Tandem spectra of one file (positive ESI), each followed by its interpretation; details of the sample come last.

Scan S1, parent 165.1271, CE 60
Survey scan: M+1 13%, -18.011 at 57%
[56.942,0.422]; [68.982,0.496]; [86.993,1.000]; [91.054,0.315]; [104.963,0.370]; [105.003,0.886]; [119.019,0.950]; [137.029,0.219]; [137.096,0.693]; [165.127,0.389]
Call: The ion is C11H17O+. This ion alone may not settle the call. Much of the strong signal is not assigned to this ion. Eluted at 6.8 min.

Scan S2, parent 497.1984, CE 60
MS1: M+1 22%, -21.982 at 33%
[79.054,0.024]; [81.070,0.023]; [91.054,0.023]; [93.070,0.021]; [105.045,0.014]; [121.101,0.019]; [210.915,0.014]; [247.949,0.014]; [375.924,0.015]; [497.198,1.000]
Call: C22H34NaO11+; most likely C22H34O11 as [M+Na]+. No structure assigned. A better scan would help confirm this. Estimated probability 0.92. Eluted at 6.8 min.
Structure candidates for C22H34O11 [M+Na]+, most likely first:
  Cc1cc(OC2OC(COC3OC(C)C(O)C(O)C3O)C(O)C(O)C2O)c(C(C)C)cc1O (in silico), p=0.07
  Cc1cc(OC2OC(CO)C(O)C(O)C2OC2OC(C)C(O)C(O)C2O)c(C(C)C)cc1O, p=0.05
  other, p=0.88

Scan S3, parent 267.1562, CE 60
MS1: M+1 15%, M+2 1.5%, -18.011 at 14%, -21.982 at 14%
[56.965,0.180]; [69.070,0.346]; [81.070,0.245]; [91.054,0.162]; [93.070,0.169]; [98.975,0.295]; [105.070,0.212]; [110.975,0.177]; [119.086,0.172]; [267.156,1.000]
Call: Best ion formula, uncertain: C13H24NaO4+. The call may need more than this one scan. Estimated probability 0.68. Eluted at 7.2 min.
Structure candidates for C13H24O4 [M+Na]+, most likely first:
  Brassylic acid, O=C(O)CCCCCCCCCCCC(=O)O, p=0.23
  CC(C)C(O)C1(C)CCC(C(=O)O)C(C)(C)O1, p=0.03
  other, p=0.74

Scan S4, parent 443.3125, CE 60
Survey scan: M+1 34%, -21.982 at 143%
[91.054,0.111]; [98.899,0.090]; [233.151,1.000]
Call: Peaks explained: 233.151 C13H22NaO2+, 91.054 C7H7+. Best ion formula, uncertain: C26H44NaO4+. Estimated probability 0.59. Eluted at 6.8 min.

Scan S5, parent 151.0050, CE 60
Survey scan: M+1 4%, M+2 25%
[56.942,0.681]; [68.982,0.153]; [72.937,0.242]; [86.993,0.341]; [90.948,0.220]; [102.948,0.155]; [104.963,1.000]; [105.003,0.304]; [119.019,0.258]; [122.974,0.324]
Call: Likely inorganic or metal-containing ion. Estimated probability 0.80. Eluted at 7.1 min.

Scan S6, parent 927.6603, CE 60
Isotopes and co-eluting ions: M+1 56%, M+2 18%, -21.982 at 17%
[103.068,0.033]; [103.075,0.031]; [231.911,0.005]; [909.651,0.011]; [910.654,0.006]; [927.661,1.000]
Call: Neutral losses: H2O to 909.651. By mass alone: 103.075 C5H11O2+. Eluted at 6.8 min.

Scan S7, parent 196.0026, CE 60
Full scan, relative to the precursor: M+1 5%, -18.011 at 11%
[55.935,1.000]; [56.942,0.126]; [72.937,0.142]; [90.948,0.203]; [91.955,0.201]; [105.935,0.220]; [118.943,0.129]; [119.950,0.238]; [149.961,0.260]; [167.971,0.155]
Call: Likely inorganic or metal-containing ion. Estimated probability 0.80. Eluted at 6.9 min.

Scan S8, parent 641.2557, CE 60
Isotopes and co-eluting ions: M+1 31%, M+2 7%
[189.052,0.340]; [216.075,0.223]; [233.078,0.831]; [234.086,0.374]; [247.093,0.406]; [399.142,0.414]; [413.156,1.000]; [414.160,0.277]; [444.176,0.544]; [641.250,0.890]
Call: No annotation. Eluted at 6.9 min.

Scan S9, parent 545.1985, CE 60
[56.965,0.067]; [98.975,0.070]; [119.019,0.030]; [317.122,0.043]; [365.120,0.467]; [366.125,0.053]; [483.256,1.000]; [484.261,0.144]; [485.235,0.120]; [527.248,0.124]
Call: Best ion formula, uncertain: C26H34NaO11+. A better scan would help confirm this. The spectrum may be mixed. Eluted at 6.8 min.

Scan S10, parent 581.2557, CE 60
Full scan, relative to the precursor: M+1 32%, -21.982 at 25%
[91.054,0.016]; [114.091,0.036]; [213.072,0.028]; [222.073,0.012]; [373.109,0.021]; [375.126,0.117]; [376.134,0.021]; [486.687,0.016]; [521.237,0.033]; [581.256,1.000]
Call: By mass alone: 114.091 C6H12NO+, 91.054 C7H7+. Eluted at 7.0 min.

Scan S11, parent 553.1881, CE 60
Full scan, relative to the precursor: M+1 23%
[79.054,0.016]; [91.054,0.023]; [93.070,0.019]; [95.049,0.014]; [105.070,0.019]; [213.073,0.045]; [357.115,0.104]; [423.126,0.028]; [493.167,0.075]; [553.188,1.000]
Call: Fragments: 493.167 C22H30NaO11+, 423.126 C18H24NaO10+, 357.115 C14H22NaO9+, 213.073 C8H14NaO5+. Best ion formula, uncertain: C24H34NaO13+. Estimated probability 0.71. Eluted at 6.8 min.

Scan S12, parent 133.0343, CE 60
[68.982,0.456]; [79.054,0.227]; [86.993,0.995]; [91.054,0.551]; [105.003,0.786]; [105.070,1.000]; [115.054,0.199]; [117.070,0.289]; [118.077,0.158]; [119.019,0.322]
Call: Reads as magnesium adduct ion (MgC3H9O4+). Estimated probability 0.97. The spectrum may be mixed. Eluted at 6.8 min.

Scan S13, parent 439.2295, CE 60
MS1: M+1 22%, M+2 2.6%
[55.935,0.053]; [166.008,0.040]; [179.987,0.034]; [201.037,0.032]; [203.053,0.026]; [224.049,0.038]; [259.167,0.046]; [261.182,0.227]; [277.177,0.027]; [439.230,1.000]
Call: Peaks explained: 261.182 C15H26NaO2+, 259.167 C15H24NaO2+. Best ion formula, uncertain: C21H36NaO8+. Estimated probability 0.74. Eluted at 7.1 min.

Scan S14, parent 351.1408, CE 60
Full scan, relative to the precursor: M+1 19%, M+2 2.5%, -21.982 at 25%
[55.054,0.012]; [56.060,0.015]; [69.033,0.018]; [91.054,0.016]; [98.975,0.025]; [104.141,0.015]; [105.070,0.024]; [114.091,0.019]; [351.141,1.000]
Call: The ion is C16H24NaO7+. A better scan would help confirm this. Eluted at 7.1 min.

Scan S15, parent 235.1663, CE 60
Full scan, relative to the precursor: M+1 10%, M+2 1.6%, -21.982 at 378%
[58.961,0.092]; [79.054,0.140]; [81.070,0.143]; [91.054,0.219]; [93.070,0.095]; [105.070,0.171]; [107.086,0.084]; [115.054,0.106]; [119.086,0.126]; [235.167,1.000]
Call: C13H24NaO2+; most likely C13H24O2 as [M+Na]+. No structure assigned. This ion alone may not settle the call. Estimated probability 0.78. Eluted at 6.9 min.

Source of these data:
Source: Quercus ilex
Instrument: Thermo Q Exactive Orbitrap
Sample: method: positive mode; treatment: combined stress (P. cinnamomi inoculation plus drought); material: leaf; time: day 12; chromatography: Reversed phase; ACQUITY UPLC BEH C18 (100 x 2.1mm,1.7um)
Project: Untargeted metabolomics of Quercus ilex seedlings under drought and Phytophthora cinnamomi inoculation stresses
